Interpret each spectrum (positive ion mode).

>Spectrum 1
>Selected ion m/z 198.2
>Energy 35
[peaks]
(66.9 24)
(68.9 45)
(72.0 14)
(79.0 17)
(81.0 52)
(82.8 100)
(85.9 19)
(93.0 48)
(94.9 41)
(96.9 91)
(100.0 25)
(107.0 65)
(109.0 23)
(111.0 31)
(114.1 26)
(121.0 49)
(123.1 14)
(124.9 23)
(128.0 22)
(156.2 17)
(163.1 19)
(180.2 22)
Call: Best ion formula, uncertain: C12H24NO+. This spectrum alone may not be enough to confirm it. Eluted at 5648 s.

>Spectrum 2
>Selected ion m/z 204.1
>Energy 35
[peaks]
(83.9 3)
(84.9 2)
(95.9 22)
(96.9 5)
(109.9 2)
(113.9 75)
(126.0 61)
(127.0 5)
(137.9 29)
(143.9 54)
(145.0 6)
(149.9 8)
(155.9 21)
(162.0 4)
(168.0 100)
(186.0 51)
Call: Best ion formula, uncertain: C8H14NO5+. This spectrum alone may not be enough to confirm it. Eluted at 5656 s.

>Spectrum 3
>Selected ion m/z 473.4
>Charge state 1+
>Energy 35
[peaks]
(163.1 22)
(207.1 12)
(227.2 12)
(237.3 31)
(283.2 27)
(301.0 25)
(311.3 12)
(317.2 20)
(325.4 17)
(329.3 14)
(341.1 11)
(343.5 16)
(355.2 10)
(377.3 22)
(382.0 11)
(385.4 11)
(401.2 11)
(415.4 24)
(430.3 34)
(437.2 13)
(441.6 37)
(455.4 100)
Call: Best ion formula, uncertain: C30H49O4+. This spectrum alone may not be enough to confirm it. Eluted at 5667 s.

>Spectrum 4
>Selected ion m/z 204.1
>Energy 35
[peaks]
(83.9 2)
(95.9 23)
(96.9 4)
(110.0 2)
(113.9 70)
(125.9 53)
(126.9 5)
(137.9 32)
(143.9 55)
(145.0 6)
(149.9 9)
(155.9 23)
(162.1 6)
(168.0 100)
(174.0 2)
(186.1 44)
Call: Best ion formula, uncertain: C8H14NO5+. This spectrum alone may not be enough to confirm it. Eluted at 5686 s.

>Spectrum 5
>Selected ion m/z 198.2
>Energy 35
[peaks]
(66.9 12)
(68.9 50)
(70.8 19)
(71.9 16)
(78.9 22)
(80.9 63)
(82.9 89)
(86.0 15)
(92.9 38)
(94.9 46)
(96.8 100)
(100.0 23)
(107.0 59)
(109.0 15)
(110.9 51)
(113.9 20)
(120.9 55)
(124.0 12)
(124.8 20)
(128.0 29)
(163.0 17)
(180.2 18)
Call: Best ion formula, uncertain: C12H24NO+. This spectrum alone may not be enough to confirm it. Eluted at 5693 s.

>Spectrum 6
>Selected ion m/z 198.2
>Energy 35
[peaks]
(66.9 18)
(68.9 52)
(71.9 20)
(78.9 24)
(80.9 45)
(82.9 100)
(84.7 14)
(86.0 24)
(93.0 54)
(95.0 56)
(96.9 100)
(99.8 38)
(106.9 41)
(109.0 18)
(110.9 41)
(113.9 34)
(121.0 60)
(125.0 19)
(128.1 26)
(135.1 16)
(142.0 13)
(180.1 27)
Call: Best ion formula, uncertain: C12H24NO+. This spectrum alone may not be enough to confirm it. Eluted at 5726 s.

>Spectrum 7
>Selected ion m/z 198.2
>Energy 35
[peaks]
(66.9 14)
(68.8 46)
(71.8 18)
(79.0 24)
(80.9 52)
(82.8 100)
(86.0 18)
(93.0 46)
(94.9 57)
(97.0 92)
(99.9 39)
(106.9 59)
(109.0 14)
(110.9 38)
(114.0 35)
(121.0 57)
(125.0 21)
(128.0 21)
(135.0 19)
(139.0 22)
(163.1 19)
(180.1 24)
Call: Best ion formula, uncertain: C12H24NO+. This spectrum alone may not be enough to confirm it. Eluted at 5809 s.

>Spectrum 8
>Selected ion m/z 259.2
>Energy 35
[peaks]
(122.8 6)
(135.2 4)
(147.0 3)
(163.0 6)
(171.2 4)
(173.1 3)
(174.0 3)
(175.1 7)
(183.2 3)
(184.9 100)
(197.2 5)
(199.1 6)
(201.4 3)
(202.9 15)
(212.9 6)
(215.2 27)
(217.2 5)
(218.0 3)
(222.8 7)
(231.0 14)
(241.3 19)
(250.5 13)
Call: Best ion formula, uncertain: C13H23O5+. This spectrum alone may not be enough to confirm it. Eluted at 5861 s.

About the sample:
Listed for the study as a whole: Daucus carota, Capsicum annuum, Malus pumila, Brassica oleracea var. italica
Instrument: LTQ-FT (Thermo Fisher Scientific)
Sample: organism: Malus pumila; isolate: KDRI2022_SE62_KP001; tissue: fruit
Project: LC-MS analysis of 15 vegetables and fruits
